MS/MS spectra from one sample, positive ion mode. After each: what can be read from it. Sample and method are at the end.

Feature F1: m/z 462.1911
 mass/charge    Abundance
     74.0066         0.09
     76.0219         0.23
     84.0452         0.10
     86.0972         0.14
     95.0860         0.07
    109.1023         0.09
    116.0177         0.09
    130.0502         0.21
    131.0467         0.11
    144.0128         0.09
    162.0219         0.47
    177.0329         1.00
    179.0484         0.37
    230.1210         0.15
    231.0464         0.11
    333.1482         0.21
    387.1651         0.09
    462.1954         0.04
Ion C19H32N3O8S+, likely [M+H]+ of C19H31N3O8S; structure open. Class: Carboxylic acids and derivatives. Retention time: 2.1 min.
Annotated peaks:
  462.1954 C19H32N3O8S+ precursor
  333.1482 C14H25N2O5S+
  230.1210 C11H20NO2S+
  162.0219 C5H8NO3S+
  130.0502 C5H8NO3+
  95.0860 C7H11+
  86.0972 C5H12N+
  84.0452 C4H6NO+
  76.0219 C2H6NS+
  74.0066 C2H4NS+

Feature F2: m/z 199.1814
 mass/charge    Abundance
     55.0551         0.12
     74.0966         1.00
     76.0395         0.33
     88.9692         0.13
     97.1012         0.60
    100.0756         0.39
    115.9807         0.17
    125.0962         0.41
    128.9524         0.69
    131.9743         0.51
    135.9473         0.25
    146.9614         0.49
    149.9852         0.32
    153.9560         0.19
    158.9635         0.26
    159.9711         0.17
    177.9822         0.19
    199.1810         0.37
Ion C11H23N2O+, likely [M+H]+ of C11H22N2O; structure open. Some main peaks are unassigned, so the spectrum may be mixed. Retention time: 2.2 min.

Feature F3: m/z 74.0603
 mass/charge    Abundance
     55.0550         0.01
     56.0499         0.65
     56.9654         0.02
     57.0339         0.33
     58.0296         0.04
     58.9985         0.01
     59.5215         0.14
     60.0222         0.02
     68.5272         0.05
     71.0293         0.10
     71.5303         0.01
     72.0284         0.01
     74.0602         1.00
Ion C3H8NO+, likely [M+H]+ of C3H7NO; structure open. Retention time: 2.2 min.
Annotated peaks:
  74.0602 C3H8NO+ precursor
  58.0296 C2H4NO+
  57.0339 C3H5O+
  56.0499 C3H6N+
Ranked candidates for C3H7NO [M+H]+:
  Aminoacetone, CC(=O)CN: 39%
  Propanamide, CCC(N)=O: 4%
  3-Aminopropanal, NCCC=O: 3%
  none of these: 54%

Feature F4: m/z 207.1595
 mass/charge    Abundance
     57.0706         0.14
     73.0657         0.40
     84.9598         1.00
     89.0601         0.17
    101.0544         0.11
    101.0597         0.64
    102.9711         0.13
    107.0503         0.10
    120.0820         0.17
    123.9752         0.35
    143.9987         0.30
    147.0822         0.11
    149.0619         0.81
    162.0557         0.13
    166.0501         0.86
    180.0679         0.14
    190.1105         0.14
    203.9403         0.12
By mass alone: 89.0601 C4H9O2+, 73.0657 C4H9O+, 57.0706 C4H9+. Often a marker: 89.0601 (polyethylene glycol unit); isomers are possible. Retention time: 2.2 min.

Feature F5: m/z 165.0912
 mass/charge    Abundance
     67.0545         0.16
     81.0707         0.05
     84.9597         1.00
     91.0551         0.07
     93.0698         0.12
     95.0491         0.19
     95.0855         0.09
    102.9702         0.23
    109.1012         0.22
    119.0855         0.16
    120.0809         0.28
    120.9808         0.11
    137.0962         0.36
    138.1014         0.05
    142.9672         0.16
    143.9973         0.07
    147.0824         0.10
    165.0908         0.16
Neutral losses: CO to 137.0962, CH2O2 to 119.0855. By mass alone: 120.0809 C8H10N+, 119.0855 C9H11+, 109.1012 C8H13+, 95.0855 C7H11+, 93.0698 C7H9+, 91.0551 C7H7+, 67.0545 C5H7+. Often a marker: 120.0809 (phenylalanine immonium); isomers are possible. Retention time: 2.2 min.

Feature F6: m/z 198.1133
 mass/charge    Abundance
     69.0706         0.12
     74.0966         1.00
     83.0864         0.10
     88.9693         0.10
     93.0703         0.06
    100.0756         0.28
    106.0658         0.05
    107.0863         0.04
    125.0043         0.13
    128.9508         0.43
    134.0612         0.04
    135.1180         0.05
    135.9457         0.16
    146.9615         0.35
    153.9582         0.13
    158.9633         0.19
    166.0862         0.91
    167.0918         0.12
Neutral losses: CH4O to 166.0862, C5H7NO3 to 69.0706. By mass alone: 93.0703 C7H9+, 83.0864 C6H11+, 74.0966 C4H12N+, 69.0706 C5H9+. Retention time: 2.2 min.

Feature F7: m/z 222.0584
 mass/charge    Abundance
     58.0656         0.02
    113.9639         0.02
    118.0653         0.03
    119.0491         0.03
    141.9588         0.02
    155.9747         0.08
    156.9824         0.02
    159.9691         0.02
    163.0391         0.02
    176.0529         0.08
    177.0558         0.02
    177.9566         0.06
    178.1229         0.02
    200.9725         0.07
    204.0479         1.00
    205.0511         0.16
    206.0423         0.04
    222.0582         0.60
Ion C11H12NO2S+, likely [M+H]+ of C11H11NO2S; structure open. Retention time: 2.3 min.
Annotated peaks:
  222.0582 C11H12NO2S+ precursor
  204.0479 C11H10NOS+
  176.0529 C10H10NS+

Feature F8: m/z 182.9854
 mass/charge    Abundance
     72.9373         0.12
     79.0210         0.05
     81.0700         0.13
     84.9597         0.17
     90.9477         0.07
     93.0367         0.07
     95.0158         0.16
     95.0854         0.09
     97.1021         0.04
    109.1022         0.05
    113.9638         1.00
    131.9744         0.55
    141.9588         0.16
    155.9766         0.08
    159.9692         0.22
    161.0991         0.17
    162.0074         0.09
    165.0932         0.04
Reads as inorganic or metal-containing ion. Retention time: 2.3 min.

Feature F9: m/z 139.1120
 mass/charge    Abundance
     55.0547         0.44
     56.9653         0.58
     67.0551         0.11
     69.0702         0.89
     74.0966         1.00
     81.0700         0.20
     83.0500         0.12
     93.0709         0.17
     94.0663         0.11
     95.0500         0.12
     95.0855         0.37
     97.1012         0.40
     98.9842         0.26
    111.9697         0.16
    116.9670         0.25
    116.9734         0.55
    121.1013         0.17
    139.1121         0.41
Ion formula C9H15O+; adduct and structure open. Retention time: 2.3 min.

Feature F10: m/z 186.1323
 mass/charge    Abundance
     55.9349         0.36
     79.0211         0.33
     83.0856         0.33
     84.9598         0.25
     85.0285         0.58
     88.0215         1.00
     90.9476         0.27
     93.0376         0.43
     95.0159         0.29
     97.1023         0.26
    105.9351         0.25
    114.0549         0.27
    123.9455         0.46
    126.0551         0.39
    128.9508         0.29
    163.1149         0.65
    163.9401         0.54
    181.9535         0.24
Best ion formula, uncertain: C10H20NS+. Some main peaks are unassigned, so the spectrum may be mixed. Retention time: 2.3 min.

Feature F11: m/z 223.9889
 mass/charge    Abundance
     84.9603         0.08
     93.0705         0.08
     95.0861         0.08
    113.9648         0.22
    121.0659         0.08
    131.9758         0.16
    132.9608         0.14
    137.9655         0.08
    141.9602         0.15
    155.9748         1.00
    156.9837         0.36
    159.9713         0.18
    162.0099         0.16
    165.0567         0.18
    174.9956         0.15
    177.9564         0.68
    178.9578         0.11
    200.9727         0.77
Reads as inorganic or metal-containing ion. Retention time: 2.3 min.

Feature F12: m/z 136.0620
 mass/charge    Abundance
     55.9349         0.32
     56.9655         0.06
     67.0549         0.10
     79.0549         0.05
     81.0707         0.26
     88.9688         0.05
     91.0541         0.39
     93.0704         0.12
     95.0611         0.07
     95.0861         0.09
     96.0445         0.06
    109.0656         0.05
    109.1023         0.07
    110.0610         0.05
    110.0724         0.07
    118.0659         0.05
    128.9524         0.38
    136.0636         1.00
Best ion formula, uncertain: C5H6N5+. This scan alone may not settle the call. Retention time: 2.3 min.

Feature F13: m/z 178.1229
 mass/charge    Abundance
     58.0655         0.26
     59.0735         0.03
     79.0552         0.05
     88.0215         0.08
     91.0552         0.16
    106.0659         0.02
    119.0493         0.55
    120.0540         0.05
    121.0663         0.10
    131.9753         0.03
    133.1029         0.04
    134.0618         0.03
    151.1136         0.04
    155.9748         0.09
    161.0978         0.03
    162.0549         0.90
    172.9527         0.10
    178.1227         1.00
Best ion formula, uncertain: C11H16NO+. Retention time: 2.3 min.

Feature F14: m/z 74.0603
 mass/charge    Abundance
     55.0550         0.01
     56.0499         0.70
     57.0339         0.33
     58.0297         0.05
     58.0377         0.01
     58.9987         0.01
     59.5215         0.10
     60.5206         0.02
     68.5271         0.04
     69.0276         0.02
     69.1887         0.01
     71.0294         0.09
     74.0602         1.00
Ion C3H8NO+, likely [M+H]+ of C3H7NO; structure open. Retention time: 2.3 min.
Annotated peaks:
  74.0602 C3H8NO+ precursor
  58.0297 C2H4NO+
  57.0339 C3H5O+
  56.0499 C3H6N+
Ranked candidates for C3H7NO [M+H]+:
  Aminoacetone, CC(=O)CN: 39%
  Propanamide, CCC(N)=O: 4%
  3-Aminopropanal, NCCC=O: 3%
  none of these: 54%

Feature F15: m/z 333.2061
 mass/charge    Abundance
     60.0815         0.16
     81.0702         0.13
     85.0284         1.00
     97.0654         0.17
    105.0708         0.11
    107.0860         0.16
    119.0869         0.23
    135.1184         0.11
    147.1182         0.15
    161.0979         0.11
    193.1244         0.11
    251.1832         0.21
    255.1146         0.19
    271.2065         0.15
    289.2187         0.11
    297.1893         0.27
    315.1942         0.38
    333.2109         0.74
By mass alone: 107.0860 C8H11+, 105.0708 C8H9+, 97.0654 C6H9O+, 85.0284 C4H5O2+, 81.0702 C6H9+, 60.0815 C3H10N+. Often a marker: 85.0284 (the acylcarnitine marker); isomers are possible. Retention time: 2.4 min.

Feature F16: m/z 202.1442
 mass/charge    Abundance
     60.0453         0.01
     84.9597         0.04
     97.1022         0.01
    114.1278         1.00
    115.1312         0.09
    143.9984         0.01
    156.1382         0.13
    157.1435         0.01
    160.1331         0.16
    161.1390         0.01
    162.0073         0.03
[M+H]+ of C10H19NO3, probably N-Acetylaminooctanoic acid, CCCCCCC(NC(C)=O)C(=O)O. Retention time: 2.4 min.
Annotated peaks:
  160.1331 C8H18NO2+
  156.1382 C9H18NO+
  114.1278 C7H16N+
Ranked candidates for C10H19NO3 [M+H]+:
  N-Acetylaminooctanoic acid, CCCCCCC(NC(C)=O)C(=O)O: 73%
  none of these: 27%

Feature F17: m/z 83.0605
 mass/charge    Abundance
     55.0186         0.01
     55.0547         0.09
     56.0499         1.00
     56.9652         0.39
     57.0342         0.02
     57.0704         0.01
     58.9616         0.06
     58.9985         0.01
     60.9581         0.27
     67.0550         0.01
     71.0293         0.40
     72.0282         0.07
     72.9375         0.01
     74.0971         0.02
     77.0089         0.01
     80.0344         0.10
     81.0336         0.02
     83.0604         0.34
Ion formula C4H7N2+; adduct and structure open. This scan alone may not settle the call. Retention time: 2.4 min.

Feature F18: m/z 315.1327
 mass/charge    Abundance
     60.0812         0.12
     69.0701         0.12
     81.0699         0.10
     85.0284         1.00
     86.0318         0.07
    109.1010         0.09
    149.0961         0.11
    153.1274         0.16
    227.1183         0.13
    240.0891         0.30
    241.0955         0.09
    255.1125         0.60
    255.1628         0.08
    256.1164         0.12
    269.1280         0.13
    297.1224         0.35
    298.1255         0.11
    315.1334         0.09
Tentatively C=CC1=C(C)C(=O)NC1=Cc1[nH]c(C=O)c(CCC(=O)O)c1C or a related isomer (C17H18N2O4, [M+H]+). This scan alone may not settle the call. Retention time: 2.4 min.
Annotated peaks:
  315.1334 C17H19N2O4+ precursor
  297.1224 C17H17N2O3+
  269.1280 C16H17N2O2+
  255.1125 C15H15N2O2+
  240.0891 C14H12N2O2+•
  227.1183 C14H15N2O+
  149.0961 C10H13O+
  109.1010 C8H13+
  85.0284 C4H5O2+
  81.0699 C6H9+
  69.0701 C5H9+
  60.0812 C3H10N+
Ranked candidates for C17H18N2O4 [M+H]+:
  DMCM, CCc1c(C(=O)OC)ncc2[nH]c3cc(OC)c(OC)cc3c12: 30%
  C=CC1=C(C)C(=Cc2[nH]c(C=O)c(CCC(=O)O)c2C)NC1=O: 7%
  C=CC1=C(C)C(=O)NC1=Cc1[nH]c(C=O)c(CCC(=O)O)c1C: 6%
  none of these: 57%

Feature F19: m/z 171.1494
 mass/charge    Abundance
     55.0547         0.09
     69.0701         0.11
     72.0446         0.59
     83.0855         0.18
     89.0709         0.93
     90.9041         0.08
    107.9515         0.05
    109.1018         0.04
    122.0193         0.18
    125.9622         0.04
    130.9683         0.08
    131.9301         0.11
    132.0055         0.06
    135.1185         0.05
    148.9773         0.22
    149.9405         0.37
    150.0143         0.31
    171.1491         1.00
[M+H]+ of C9H18N2O; best candidate, uncertain: 3-Cyclohexyl-1,1-dimethylurea, CN(C)C(=O)NC1CCCCC1. Retention time: 2.5 min.
Annotated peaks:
  171.1491 C9H19N2O+ precursor
  109.1018 C8H13+
  89.0709 C3H9N2O+
  83.0855 C6H11+
  72.0446 C3H6NO+
  69.0701 C5H9+
  55.0547 C4H7+
Ranked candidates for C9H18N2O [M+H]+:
  3-Cyclohexyl-1,1-dimethylurea, CN(C)C(=O)NC1CCCCC1: 61%
  none of these: 39%

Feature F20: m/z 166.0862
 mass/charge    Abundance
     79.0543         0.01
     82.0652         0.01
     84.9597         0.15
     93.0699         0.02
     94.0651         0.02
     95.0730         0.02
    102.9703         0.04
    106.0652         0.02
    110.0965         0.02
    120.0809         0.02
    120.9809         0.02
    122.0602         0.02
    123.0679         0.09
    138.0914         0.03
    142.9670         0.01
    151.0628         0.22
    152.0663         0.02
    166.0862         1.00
Ion C9H12NO2+, likely [M+H]+ of C9H11NO2; structure open. Retention time: 2.5 min.
Annotated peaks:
  166.0862 C9H12NO2+ precursor
  151.0628 C8H9NO2+•
  138.0914 C8H12NO+
  123.0679 C7H9NO+•
  122.0602 C7H8NO+
  120.0809 C8H10N+
  110.0965 C7H12N+
  106.0652 C7H8N+
  94.0651 C6H8N+
  93.0699 C7H9+
  82.0652 C5H8N+
  79.0543 C6H7+

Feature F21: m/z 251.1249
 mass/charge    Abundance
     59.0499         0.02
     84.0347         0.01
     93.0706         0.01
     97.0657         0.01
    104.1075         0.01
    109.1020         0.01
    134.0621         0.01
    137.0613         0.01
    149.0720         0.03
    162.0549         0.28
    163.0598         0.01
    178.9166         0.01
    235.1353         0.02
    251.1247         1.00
Ion formula C12H20NaO4+; adduct and structure open. This ion alone may not settle the call. Retention time: 2.5 min.

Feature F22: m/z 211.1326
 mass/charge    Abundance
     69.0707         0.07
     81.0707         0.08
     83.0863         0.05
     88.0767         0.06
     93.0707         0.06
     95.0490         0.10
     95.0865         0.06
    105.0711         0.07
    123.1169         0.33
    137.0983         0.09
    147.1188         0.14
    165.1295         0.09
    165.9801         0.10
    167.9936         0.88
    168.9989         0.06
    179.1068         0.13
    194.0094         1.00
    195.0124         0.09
Best ion formula, uncertain: C12H19O3+. Some main peaks are unassigned, so the spectrum may be mixed. Retention time: 2.5 min.

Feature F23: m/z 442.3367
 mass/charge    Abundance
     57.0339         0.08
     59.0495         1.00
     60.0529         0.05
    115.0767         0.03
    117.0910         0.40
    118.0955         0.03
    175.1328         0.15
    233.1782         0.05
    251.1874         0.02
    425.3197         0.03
[M+NH4]+ of C21H44O8, probably PPG (7), CC(O)COC(C)COC(C)COC(C)COC(C)COC(C)COC(C)CO. Retention time: 2.5 min.
Annotated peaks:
  175.1328 C9H19O3+
  117.0910 C6H13O2+
  59.0495 C3H7O+
  57.0339 C3H5O+
Ranked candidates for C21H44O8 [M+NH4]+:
  PPG (7), CC(O)COC(C)COC(C)COC(C)COC(C)COC(C)COC(C)CO: 86%
  CC(O)COCC(C)OCC(C)OCC(C)OCC(C)OCC(C)OCC(C)O: 3%
  none of these: 11%

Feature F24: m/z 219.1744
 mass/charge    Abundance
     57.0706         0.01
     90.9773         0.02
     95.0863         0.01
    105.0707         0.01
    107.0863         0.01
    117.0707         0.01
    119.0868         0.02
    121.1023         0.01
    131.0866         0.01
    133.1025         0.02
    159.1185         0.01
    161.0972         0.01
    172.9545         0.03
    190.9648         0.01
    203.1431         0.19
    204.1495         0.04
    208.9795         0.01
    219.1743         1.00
Ion formula C15H23O+; adduct and structure open. This scan alone may not settle the call. Retention time: 2.5 min.
Annotated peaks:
  219.1743 C15H23O+ precursor
  203.1431 C14H19O+
  107.0863 C8H11+
  105.0707 C8H9+
  57.0706 C4H9+
Ranked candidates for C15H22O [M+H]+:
  3,5-Di-tert-butylbenzaldehyde, CC(C)(C)c1cc(C=O)cc(C(C)(C)C)c1: 17%
  none of these: 83%

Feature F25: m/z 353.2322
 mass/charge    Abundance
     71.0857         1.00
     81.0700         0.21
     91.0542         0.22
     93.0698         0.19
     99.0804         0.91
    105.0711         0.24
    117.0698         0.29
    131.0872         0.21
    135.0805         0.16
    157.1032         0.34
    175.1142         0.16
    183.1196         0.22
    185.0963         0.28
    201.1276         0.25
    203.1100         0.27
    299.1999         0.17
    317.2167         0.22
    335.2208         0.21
Ion C20H33O5+, likely [M+H]+ of C20H32O5; structure open. Retention time: 2.5 min.
Annotated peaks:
  335.2208 C20H31O4+
  299.1999 C20H27O2+
  185.0963 C13H13O+
  135.0805 C9H11O+
  117.0698 C9H9+
  99.0804 C6H11O+
  93.0698 C7H9+
  91.0542 C7H7+
  81.0700 C6H9+
  71.0857 C5H11+
Ranked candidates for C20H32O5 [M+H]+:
  13,14-dihydro-15-keto Prostaglandin E2, CCCCCC(=O)CCC1C(O)CC(=O)C1CC=CCCCC(=O)O: 30%
  none of these: 70%

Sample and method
Organism: Mus musculus
Instrument: Q-Exactive
Preparation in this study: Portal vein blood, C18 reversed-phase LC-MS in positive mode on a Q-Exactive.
Medium: high-fat diet
Genotype: LDLR knockout
Latitude and longitude as deposited: 32.84 N, 117.26 W
Treatment: air (control)
Time: 6 weeks
Method: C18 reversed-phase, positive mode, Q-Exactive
Material: portal vein blood
Project: Mouse Blood Metabolites
